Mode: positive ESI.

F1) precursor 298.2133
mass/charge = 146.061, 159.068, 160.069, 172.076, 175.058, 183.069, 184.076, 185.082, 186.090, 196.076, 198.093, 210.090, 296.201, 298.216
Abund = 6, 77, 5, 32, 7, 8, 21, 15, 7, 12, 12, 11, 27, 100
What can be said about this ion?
C20H28NO+; most likely C20H27NO as [M+H]+. No structure assigned. tR 4.8 min.
Peak formulas, by exact mass: 146.061 = C9H8NO+ (C11H20 lost) | 172.076 = C11H10NO+ (C9H18 lost) | 184.076 = C12H10NO+ (C8H18 lost) | 186.090 = C12H12NO+ (C8H16 lost) | 198.093 = C13H12NO+ (C7H16 lost) | 298.216 = C20H28NO+ precursor

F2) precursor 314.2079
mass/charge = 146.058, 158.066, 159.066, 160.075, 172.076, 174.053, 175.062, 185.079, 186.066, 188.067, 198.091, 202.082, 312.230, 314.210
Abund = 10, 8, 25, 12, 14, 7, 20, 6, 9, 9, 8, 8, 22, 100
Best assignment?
C20H28NO2+; most likely C20H27NO2 as [M+H]+. No structure assigned. Likely class: Quinolines and derivatives. tR 4.9 min.
Peak formulas, by exact mass: 146.058 = C9H8NO+ (C11H20O lost) | 160.075 = C10H10NO+ (C10H18O lost) | 172.076 = C11H10NO+ (C9H18O lost) | 174.053 = C10H8NO2+ (C10H20 lost) | 198.091 = C13H12NO+ (C7H16O lost) | 314.210 = C20H28NO2+ precursor
Ranked candidates for C20H27NO2 [M+H]+: 0.28 1-hydroxy-2-[(Z)-undec-4-enyl]quinolin-4-one, CCCCCCC=CCCCc1cc(=O)c2ccccc2n1O | 0.03 1-methoxy-3-methyl-2-[(E)-non-2-enyl]quinolin-4-one, CCCCCCC=CCc1c(C)c(=O)c2ccccc2n1OC | 0.69 not listed

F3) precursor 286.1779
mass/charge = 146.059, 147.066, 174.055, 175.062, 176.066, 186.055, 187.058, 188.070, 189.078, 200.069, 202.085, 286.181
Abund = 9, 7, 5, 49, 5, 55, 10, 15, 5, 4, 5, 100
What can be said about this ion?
Probably not a sample metabolite as such: calcium adduct ion, CaC15H29NNa+. tR 4.9 min.

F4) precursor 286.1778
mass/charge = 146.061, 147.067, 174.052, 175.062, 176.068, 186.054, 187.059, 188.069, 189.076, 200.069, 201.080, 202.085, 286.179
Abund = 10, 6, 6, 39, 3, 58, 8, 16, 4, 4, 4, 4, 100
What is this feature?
Probably not a sample metabolite as such: calcium adduct ion, CaC15H29NNa+. tR 4.9 min.

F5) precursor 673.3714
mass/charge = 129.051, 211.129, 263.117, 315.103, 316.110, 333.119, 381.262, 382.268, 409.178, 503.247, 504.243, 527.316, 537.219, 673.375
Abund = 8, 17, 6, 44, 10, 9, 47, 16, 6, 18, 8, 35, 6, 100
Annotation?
[M+Na]+ of C32H58O13; a weak lead is Rha-Rha-C10-C10, CCCCCCCC(CC(=O)O)OC(=O)CC(CCCCCCC)OC1OC(C)C(O)C(O)C1OC1OC(C)C(O)C(O)C1O or something close to it. tR 4.9 min.
Peak formulas, by exact mass: 129.051 = C4H10NaO3+ | 211.129 = C10H20NaO3+ | 527.316 = C26H48NaO9+ (C6H10O4 lost) | 673.375 = C32H58NaO13+ precursor
Ranked candidates for C32H58O13 [M+Na]+: 0.62 Rha-Rha-C10-C10, CCCCCCCC(CC(=O)O)OC(=O)CC(CCCCCCC)OC1OC(C)C(O)C(O)C1OC1OC(C)C(O)C(O)C1O | 0.06 CCCCCCCC(CC(=O)O)OC(=O)CC(CCCCCCC)OC1OC(C)C(O)C(OC2OC(C)C(O)C(O)C2O)C1O | 0.05 CCCCCCCC(CC(=O)O)OC(=O)CC(CCCCCCC)OC1(OC2OC(C)C(O)C(O)C2O)COC(C)C(O)C1O | 0.04 CCCCCC(C)C(CC(=O)O)OC(=O)CC(OC1OC(C)C(O)C(O)C1OC1OC(C)C(O)C(O)C1O)C(C)CCCCC | 0.23 not listed

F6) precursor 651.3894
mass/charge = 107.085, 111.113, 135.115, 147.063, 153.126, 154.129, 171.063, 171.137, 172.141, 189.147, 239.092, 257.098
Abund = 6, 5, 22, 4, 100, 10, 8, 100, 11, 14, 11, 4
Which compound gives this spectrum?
[M+H]+ of C32H58O13; a weak lead is Rha-Rha-C10-C10, CCCCCCCC(CC(=O)O)OC(=O)CC(CCCCCCC)OC1OC(C)C(O)C(O)C1OC1OC(C)C(O)C(O)C1O or something close to it. Likely class: Fatty Acyls. tR 4.9 min.
Peak formulas, by exact mass: 107.085 = C8H11+ | 135.115 = C10H15+ | 147.063 = C6H11O4+ | 153.126 = C10H17O+ | 171.137 = C10H19O2+ | 189.147 = C10H21O3+ | 239.092 = C12H15O5+ | 257.098 = C19H13O+
Ranked candidates for C32H58O13 [M+H]+: 0.62 Rha-Rha-C10-C10, CCCCCCCC(CC(=O)O)OC(=O)CC(CCCCCCC)OC1OC(C)C(O)C(O)C1OC1OC(C)C(O)C(O)C1O | 0.12 CCCCCCCC(CC(=O)O)OC(=O)CC(CCCCCCC)OC1OC(C)C(O)C(OC2OC(C)C(O)C(O)C2O)C1O | 0.26 not listed

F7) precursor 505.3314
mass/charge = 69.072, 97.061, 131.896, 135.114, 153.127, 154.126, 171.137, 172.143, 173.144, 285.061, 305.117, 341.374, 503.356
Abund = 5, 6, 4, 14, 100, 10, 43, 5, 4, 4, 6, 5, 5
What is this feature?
[M+H]+ of C26H48O9; probably Rha-C10-C10, CCCCCCCC(CC(=O)O)OC(=O)CC(CCCCCCC)OC1OC(C)C(O)C(O)C1O or a near isomer. Likely class: Fatty Acyls. tR 4.9 min.
Peak formulas, by exact mass: 153.127 = C10H17O+ | 171.137 = C10H19O2+
Ranked candidates for C26H48O9 [M+H]+: 0.76 Rha-C10-C10, CCCCCCCC(CC(=O)O)OC(=O)CC(CCCCCCC)OC1OC(C)C(O)C(O)C1O | 0.24 not listed

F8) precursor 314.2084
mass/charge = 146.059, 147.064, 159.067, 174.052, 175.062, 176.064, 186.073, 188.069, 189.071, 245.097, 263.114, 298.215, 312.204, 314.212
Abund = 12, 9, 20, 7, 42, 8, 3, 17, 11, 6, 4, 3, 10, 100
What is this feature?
Probably not a sample metabolite as such: magnesium adduct ion, MgC16H33NOCl+. tR 5.0 min.

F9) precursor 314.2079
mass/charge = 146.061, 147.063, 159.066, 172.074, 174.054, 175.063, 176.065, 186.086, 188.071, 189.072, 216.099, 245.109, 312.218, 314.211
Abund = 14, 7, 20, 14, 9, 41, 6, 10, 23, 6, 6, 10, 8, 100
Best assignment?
Best ion formula, uncertain: C20H28NO2+. tR 5.1 min.
Peak formulas, by exact mass: 146.061 = C9H8NO+ (C11H20O lost) | 172.074 = C11H10NO+ (C9H18O lost) | 174.054 = C10H8NO2+ (C10H20 lost) | 188.071 = C11H10NO2+ (C9H18 lost) | 314.211 = C20H28NO2+ precursor
Ranked candidates for C20H27NO2 [M+H]+: 0.39 1-hydroxy-2-[(Z)-undec-4-enyl]quinolin-4-one, CCCCCCC=CCCCc1cc(=O)c2ccccc2n1O | 0.61 not listed

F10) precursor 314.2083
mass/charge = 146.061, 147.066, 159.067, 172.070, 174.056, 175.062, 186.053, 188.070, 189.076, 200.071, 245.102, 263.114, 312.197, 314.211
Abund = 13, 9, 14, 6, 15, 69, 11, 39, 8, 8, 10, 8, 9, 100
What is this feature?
Probably not a sample metabolite as such: magnesium adduct ion, MgC16H33NOCl+. tR 5.1 min.

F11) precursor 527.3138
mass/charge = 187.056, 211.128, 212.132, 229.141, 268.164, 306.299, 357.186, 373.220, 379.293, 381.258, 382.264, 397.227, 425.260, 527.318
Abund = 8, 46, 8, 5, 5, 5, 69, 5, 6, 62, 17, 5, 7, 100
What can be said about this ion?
[M+Na]+ of C26H48O9; probably Rha-C10-C10, CCCCCCCC(CC(=O)O)OC(=O)CC(CCCCCCC)OC1OC(C)C(O)C(O)C1O or a near isomer. tR 5.2 min.
Peak formulas, by exact mass: 211.128 = C10H20NaO3+ | 357.186 = C16H30NaO7+ (C10H18O2 lost) | 381.258 = C20H38NaO5+ (C6H10O4 lost) | 527.318 = C26H48NaO9+ precursor
Ranked candidates for C26H48O9 [M+Na]+: 0.77 Rha-C10-C10, CCCCCCCC(CC(=O)O)OC(=O)CC(CCCCCCC)OC1OC(C)C(O)C(O)C1O | 0.23 not listed

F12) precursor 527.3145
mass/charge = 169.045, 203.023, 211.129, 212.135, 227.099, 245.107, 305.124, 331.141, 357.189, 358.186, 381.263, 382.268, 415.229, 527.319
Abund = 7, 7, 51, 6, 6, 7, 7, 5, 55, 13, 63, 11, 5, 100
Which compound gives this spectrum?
[M+Na]+ of C26H48O9; probably Rha-C10-C10, CCCCCCCC(CC(=O)O)OC(=O)CC(CCCCCCC)OC1OC(C)C(O)C(O)C1O or a near isomer. tR 5.3 min.
Peak formulas, by exact mass: 169.045 = C6H10NaO4+ | 211.129 = C10H20NaO3+ | 331.141 = C15H23O8+ (C11H25NaO lost) | 527.319 = C26H48NaO9+ precursor
Ranked candidates for C26H48O9 [M+Na]+: 0.77 Rha-C10-C10, CCCCCCCC(CC(=O)O)OC(=O)CC(CCCCCCC)OC1OC(C)C(O)C(O)C1O | 0.23 not listed

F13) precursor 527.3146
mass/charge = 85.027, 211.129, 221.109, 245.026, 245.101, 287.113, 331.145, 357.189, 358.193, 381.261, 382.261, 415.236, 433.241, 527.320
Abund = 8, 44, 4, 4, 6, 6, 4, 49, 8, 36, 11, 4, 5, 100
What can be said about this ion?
[M+Na]+ of C26H48O9; a weak lead is Rha-C10-C10, CCCCCCCC(CC(=O)O)OC(=O)CC(CCCCCCC)OC1OC(C)C(O)C(O)C1O or something close to it. Likely class: Fatty Acyls. tR 5.3 min.
Peak formulas, by exact mass: 211.129 = C10H20NaO3+ | 381.261 = C20H38NaO5+ (C6H10O4 lost) | 415.236 = C21H35O8+ (C5H13NaO lost) | 527.320 = C26H48NaO9+ precursor
Ranked candidates for C26H48O9 [M+Na]+: 0.70 Rha-C10-C10, CCCCCCCC(CC(=O)O)OC(=O)CC(CCCCCCC)OC1OC(C)C(O)C(O)C1O | 0.03 CCCCCCCCC(OC(=O)CC(CCCCCCC)OC1OC(C)C(O)C(O)C1O)C(=O)O | 0.27 not listed

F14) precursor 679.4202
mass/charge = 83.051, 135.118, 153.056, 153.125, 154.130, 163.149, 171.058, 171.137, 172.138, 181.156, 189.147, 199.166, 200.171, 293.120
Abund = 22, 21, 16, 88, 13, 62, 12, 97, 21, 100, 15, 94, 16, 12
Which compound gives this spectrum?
Best ion formula, uncertain: C34H61O13+. The selected precursor is its M+2 isotope peak. tR 5.4 min.

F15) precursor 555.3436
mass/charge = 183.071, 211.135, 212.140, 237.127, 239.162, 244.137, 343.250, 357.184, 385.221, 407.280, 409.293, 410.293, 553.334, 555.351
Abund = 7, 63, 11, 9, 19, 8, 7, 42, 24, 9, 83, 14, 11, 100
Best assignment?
Best ion formula, uncertain: C28H50NaO9+. The selected precursor is its M+2 isotope peak. tR 5.8 min.

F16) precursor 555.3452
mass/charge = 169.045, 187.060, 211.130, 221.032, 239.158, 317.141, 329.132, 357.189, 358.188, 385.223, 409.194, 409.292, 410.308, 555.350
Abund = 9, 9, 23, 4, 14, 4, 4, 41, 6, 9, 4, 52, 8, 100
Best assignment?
[M+Na]+ of C28H52O9; a weak lead is CCCCCCCCCC(CC(=O)O)OC(=O)CC(CCCCCCC)OC1OC(C)C(O)C(O)C1O or something close to it. tR 5.8 min.
Peak formulas, by exact mass: 211.130 = C10H20NaO3+ | 409.292 = C22H42NaO5+ (C6H10O4 lost) | 555.350 = C28H52NaO9+ precursor
Ranked candidates for C28H52O9 [M+Na]+: 0.33 CCCCCCCCCC(CC(=O)O)OC(=O)CC(CCCCCCC)OC1OC(C)C(O)C(O)C1O | 0.13 CCCCCCCCCC(CC(=O)OC(CCCCCCC)CC(=O)O)OC1OC(C)C(O)C(O)C1O | 0.54 not listed

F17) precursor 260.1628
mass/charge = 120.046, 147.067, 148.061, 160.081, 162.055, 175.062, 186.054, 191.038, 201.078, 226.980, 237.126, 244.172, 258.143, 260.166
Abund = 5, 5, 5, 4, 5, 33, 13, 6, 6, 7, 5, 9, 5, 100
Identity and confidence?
Best ion formula, uncertain: C16H22NO2+. tR 5.9 min.

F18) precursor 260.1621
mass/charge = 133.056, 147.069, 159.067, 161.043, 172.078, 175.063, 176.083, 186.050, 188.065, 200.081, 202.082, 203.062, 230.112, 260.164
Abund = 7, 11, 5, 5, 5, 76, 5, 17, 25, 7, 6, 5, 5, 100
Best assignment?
[M+H]+ of C16H21NO2; best candidate, uncertain: 2-heptyl-3-hydroxy-4(1H)-Quinolone, CCCCCCCc1nc2ccccc2c(O)c1O. tR 5.9 min.
Ranked candidates for C16H21NO2 [M+H]+: 0.53 2-heptyl-3-hydroxy-4(1H)-Quinolone, CCCCCCCc1nc2ccccc2c(O)c1O | 0.47 not listed

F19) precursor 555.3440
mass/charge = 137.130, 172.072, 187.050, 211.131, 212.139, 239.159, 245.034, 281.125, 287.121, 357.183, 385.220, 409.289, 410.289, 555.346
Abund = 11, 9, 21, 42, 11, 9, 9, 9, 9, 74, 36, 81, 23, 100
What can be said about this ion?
[M+Na]+ of C28H52O9; a weak lead is CCCCCCCCCC(CC(=O)O)OC(=O)CC(CCCCCCC)OC1OC(C)C(O)C(O)C1O or something close to it. tR 5.9 min.
Peak formulas, by exact mass: 239.159 = C12H24NaO3+ | 281.125 = C11H21O8+ | 409.289 = C22H42NaO5+ (C6H10O4 lost) | 555.346 = C28H52NaO9+ precursor
Ranked candidates for C28H52O9 [M+Na]+: 0.33 CCCCCCCCCC(CC(=O)O)OC(=O)CC(CCCCCCC)OC1OC(C)C(O)C(O)C1O | 0.13 CCCCCCCCCC(CC(=O)OC(CCCCCCC)CC(=O)O)OC1OC(C)C(O)C(O)C1O | 0.54 not listed

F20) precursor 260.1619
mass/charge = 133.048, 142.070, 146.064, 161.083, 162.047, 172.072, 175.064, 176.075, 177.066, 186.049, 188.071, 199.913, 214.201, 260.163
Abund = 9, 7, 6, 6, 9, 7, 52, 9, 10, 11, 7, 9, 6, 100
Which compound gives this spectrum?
Best ion formula, uncertain: C16H22NO2+. tR 6.1 min.

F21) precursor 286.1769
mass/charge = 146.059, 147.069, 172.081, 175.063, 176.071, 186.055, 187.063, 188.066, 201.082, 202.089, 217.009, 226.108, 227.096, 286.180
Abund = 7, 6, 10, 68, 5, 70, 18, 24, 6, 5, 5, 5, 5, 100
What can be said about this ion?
C18H24NO2+; most likely C18H23NO2 as [M+H]+. No structure assigned. tR 6.2 min.
Peak formulas, by exact mass: 146.059 = C9H8NO+ (C9H16O lost) | 176.071 = C10H10NO2+ (C8H14 lost) | 186.055 = C11H8NO2+ (C7H16 lost) | 202.089 = C12H12NO2+ (C6H12 lost) | 286.180 = C18H24NO2+ precursor
Ranked candidates for C18H23NO2 [M+H]+: 0.19 1-hydroxy-2-(non-1-en-1-yl)quinolin-4-one, CCCCCCCC=Cc1cc(=O)c2ccccc2n1O | 0.04 1-hydroxy-2-[(E)-non-2-enyl]quinolin-4-one, CCCCCCC=CCc1cc(=O)c2ccccc2n1O | 0.77 not listed

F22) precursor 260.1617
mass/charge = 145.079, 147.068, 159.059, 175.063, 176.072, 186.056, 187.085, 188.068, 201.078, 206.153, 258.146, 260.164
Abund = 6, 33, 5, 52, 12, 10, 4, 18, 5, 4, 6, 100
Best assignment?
[M+H]+ of C16H21NO2; best candidate, uncertain: 2-heptyl-3-hydroxy-4(1H)-Quinolone, CCCCCCCc1nc2ccccc2c(O)c1O. tR 6.8 min.
Peak formulas, by exact mass: 176.072 = C10H10NO2+ (C6H12 lost) | 206.153 = C13H20NO+ (C3H2O lost) | 260.164 = C16H22NO2+ precursor
Ranked candidates for C16H21NO2 [M+H]+: 0.53 2-heptyl-3-hydroxy-4(1H)-Quinolone, CCCCCCCc1nc2ccccc2c(O)c1O | 0.47 not listed

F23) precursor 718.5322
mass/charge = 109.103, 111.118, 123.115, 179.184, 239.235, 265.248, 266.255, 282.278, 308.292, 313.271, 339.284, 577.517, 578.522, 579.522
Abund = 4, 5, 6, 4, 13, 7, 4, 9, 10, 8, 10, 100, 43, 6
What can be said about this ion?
C39H77NO8P+; most likely C39H76NO8P as [M+H]+. No structure assigned. tR 6.8 min.
Peak formulas, by exact mass: 109.103 = C8H13+ | 111.118 = C8H15+ | 123.115 = C9H15+ | 239.235 = C16H31O+ | 282.278 = C18H36NO+ | 308.292 = C20H38NO+ | 313.271 = C19H37O3+ | 577.517 = C37H69O4+ (C2H8NO4P lost)

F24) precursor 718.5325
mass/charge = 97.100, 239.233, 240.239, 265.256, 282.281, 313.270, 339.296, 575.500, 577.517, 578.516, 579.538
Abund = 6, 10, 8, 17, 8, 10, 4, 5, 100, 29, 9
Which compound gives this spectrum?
C39H77NO8P+; most likely C39H76NO8P as [M+H]+. No structure assigned. Likely class: Glycerophospholipids. tR 6.9 min.
Peak formulas, by exact mass: 97.100 = C7H13+ | 282.281 = C18H36NO+ | 313.270 = C19H37O3+ | 577.517 = C37H69O4+ (C2H8NO4P lost) | 578.516 = C36H68NO4+ (C3H9O4P lost) | 579.538 = C37H71O4+ (C2H6NO4P lost)

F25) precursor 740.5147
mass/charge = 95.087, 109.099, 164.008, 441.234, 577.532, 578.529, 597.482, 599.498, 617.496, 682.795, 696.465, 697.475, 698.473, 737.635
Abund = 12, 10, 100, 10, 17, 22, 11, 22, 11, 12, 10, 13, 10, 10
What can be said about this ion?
Best ion formula, uncertain: C39H76NNaO8P+. tR 7.0 min.
Peak formulas, by exact mass: 95.087 = C7H11+ | 164.008 = C2H8NNaO4P+ | 577.532 = C34H74O4P+ (C5H2NNaO4 lost) | 599.498 = C37H68NaO4+ (C2H8NO4P lost) | 696.465 = C36H68NNaO8P+ (C3H8 lost) | 697.475 = C37H71NaO8P+ (C2H5N lost) | 698.473 = C36H70NNaO8P+ (C3H6 lost)

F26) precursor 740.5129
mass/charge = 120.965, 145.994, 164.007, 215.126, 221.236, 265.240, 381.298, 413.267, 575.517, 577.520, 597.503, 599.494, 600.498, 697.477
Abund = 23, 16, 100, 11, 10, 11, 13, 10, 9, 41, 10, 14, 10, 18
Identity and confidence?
Best ion formula, uncertain: C39H76NNaO8P+. tR 7.0 min.
Peak formulas, by exact mass: 164.007 = C2H8NNaO4P+ | 413.267 = C19H42O7P+ | 575.517 = C34H72O4P+ (C5H4NNaO4 lost) | 697.477 = C37H71NaO8P+ (C2H5N lost)

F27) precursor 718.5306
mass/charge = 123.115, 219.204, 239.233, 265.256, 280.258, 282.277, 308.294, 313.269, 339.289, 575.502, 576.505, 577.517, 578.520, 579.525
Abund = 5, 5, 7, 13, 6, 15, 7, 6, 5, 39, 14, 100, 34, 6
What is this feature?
Tentatively the lipid PE 34:2 (C39H74NO8P, [M+H]+). The selected precursor is its M+2 isotope peak. tR 7.0 min.

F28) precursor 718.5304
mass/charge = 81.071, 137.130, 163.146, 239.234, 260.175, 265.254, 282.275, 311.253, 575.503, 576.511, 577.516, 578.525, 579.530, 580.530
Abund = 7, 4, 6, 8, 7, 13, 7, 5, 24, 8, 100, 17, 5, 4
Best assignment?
Best ion formula, uncertain: C39H77NO8P+. tR 7.2 min.
Peak formulas, by exact mass: 81.071 = C6H9+ | 239.234 = C16H31O+ | 265.254 = C18H33O+ | 575.503 = C37H67O4+ (C2H10NO4P lost) | 576.511 = C33H71NO4P+ (C6H6O4 lost) | 577.516 = C37H69O4+ (C2H8NO4P lost) | 578.525 = C33H73NO4P+ (C6H4O4 lost)

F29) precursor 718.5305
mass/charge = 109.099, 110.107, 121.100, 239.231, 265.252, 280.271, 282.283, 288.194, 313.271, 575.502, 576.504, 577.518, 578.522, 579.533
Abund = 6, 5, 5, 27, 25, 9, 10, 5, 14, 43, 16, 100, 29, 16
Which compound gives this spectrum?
Best ion formula, uncertain: C39H75NO8P+. The selected precursor is its M+2 isotope peak. tR 7.2 min.

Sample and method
Source: Pseudomonas aeruginosa
MS platform: microTOF LC
Genotype: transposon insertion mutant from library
Extract: ethyl acetate/methanol
Strain: PA14
Data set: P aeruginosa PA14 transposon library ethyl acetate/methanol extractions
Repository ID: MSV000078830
